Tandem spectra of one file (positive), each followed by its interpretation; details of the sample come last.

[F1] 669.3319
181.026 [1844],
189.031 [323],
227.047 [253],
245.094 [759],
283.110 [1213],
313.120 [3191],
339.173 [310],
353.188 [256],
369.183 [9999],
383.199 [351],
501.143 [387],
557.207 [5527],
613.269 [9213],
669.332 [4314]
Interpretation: Losses from the precursor: C4H8 to 613.269. Formula candidates: C41H46N2NaO5+ (100% of fragment height). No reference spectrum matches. Retention 534 s.

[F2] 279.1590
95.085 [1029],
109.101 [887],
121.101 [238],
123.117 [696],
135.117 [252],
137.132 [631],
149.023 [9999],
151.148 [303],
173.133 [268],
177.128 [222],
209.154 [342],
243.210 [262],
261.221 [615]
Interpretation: Likely formula C16H22O4 ([M+H]+, ion C16H23O4+). (p = 0.95). Retention 535 s.
Assigned peaks: 149.023 = C8H5O3+ loss of C8H18O; 137.132 = C10H17+ loss of C6H6O4; 123.117 = C9H15+ loss of C7H8O4; 109.101 = C8H13+ loss of C8H10O4; 95.085 = C7H11+ loss of C9H12O4
Candidates for C16H22O4 [M+H]+, with the chance of each: 30% Dibutyl phthalate, CCCCOC(=O)c1ccccc1C(=O)OCCCC; 7% Diisobutyl phthalate, CC(C)COC(=O)c1ccccc1C(=O)OCC(C)C; 5% MEHP, CCCCC(CC)COC(=O)c1ccccc1C(=O)O; 58% none of these

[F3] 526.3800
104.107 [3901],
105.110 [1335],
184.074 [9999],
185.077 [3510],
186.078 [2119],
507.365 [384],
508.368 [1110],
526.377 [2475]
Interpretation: Best ion formula, uncertain: C26H55NO7P+. The selected precursor is its M+2 isotope peak. (p = 0.88). Retention 544 s.

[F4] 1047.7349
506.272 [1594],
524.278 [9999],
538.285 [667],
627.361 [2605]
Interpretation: Best ion formula, uncertain: C52H109N2O14P2+. This scan alone may not settle the call. Some main peaks are unassigned, so the spectrum may be mixed. Retention 547 s.

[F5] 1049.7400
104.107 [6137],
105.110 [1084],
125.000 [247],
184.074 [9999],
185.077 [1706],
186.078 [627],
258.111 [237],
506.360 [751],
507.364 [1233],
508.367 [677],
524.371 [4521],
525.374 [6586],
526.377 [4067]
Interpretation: Best ion formula, uncertain: C52H109N2O14P2+. The selected precursor is its M+2 isotope peak. Retention 550 s.

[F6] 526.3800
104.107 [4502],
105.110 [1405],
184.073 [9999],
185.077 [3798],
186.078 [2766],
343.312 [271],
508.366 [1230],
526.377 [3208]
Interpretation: Best ion formula, uncertain: C26H55NO7P+. The selected precursor is its M+2 isotope peak. (p = 0.85). Retention 554 s.

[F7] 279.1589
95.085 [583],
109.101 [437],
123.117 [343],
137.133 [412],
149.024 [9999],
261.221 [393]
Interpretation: [M+H]+ of C16H22O4; a weak lead is Dibutyl phthalate, CCCCOC(=O)c1ccccc1C(=O)OCCCC or something close to it. (p = 0.51). Retention 566 s.
Assigned peaks: 149.024 = C8H5O3+ loss of C8H18O; 137.133 = C10H17+ loss of C6H6O4; 109.101 = C8H13+ loss of C8H10O4; 95.085 = C7H11+ loss of C9H12O4
Candidates for C16H22O4 [M+H]+, with the chance of each: 51% Dibutyl phthalate, CCCCOC(=O)c1ccccc1C(=O)OCCCC; 7% Diisobutyl phthalate, CC(C)COC(=O)c1ccccc1C(=O)OCC(C)C; 5% MEHP, CCCCC(CC)COC(=O)c1ccccc1C(=O)O; 37% none of these

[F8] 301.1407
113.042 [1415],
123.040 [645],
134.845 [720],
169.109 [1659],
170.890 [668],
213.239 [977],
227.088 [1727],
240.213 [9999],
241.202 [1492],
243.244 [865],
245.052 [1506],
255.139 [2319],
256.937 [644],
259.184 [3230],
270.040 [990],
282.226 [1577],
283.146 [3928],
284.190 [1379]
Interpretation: Best ion formula, uncertain: C16H22NaO4+. This scan alone may not settle the call. Some main peaks are unassigned, so the spectrum may be mixed. Retention 573 s.

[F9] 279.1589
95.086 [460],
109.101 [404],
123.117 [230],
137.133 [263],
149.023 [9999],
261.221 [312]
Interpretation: [M+H]+ of C16H22O4; a weak lead is Dibutyl phthalate, CCCCOC(=O)c1ccccc1C(=O)OCCCC or something close to it. (p = 0.51). Retention 575 s.
Assigned peaks: 149.023 = C8H5O3+ loss of C8H18O; 109.101 = C8H13+ loss of C8H10O4; 95.086 = C7H11+ loss of C9H12O4
Candidates for C16H22O4 [M+H]+, with the chance of each: 51% Dibutyl phthalate, CCCCOC(=O)c1ccccc1C(=O)OCCCC; 7% Diisobutyl phthalate, CC(C)COC(=O)c1ccccc1C(=O)OCC(C)C; 5% MEHP, CCCCC(CC)COC(=O)c1ccccc1C(=O)O; 37% none of these

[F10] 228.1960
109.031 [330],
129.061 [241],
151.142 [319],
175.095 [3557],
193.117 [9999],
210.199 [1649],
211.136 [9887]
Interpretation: Best ion formula, uncertain: C13H26NO2+. This scan alone may not settle the call. Some main peaks are unassigned, so the spectrum may be mixed. Retention 584 s.

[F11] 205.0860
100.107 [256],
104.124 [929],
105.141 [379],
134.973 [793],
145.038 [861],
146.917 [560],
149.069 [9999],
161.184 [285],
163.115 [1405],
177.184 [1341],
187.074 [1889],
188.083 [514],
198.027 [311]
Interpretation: Best ion formula, uncertain: C12H13O3+. This scan alone may not settle the call. Some main peaks are unassigned, so the spectrum may be mixed. Retention 592 s.

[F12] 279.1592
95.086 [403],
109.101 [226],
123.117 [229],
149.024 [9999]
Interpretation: [M+H]+ of C16H22O4; a weak lead is Dibutyl phthalate, CCCCOC(=O)c1ccccc1C(=O)OCCCC or something close to it. (p = 0.52). Retention 600 s.
Assigned peaks: 149.024 = C8H5O3+ loss of C8H18O; 95.086 = C7H11+ loss of C9H12O4
Candidates for C16H22O4 [M+H]+, with the chance of each: 52% Dibutyl phthalate, CCCCOC(=O)c1ccccc1C(=O)OCCCC; 7% Diisobutyl phthalate, CC(C)COC(=O)c1ccccc1C(=O)OCC(C)C; 5% MEHP, CCCCC(CC)COC(=O)c1ccccc1C(=O)O; 36% none of these

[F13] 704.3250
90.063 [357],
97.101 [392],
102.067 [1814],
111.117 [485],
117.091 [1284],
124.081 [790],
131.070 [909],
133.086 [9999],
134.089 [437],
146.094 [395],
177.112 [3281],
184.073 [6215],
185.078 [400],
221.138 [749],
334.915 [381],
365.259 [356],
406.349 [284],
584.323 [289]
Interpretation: Low-mass fragments fit 133.086 C6H13O3+, 131.070 C6H11O3+, 117.091 C6H13O2+. Commonly read as 133.086 (polyethylene glycol unit), though other structures fit. Formula: undetermined. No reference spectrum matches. Retention 601 s.

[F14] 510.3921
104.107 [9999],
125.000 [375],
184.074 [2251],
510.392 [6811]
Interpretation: Likely the lipid LPC O-18:0 (C26H56NO6P, [M+H]+). (p = 0.76). Retention 603 s.
Assigned peaks: 510.392 = C26H57NO6P+ (precursor); 184.074 = C5H15NO4P+; 104.107 = C5H14NO+

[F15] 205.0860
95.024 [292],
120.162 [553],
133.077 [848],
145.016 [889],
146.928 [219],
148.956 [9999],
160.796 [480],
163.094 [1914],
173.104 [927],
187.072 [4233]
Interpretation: Composition C12H13O3+; not identified further. This scan alone may not settle the call. Some main peaks are unassigned, so the spectrum may be mixed. Retention 607 s.

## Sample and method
Acquired on: LTQ Velos ETD
Sample: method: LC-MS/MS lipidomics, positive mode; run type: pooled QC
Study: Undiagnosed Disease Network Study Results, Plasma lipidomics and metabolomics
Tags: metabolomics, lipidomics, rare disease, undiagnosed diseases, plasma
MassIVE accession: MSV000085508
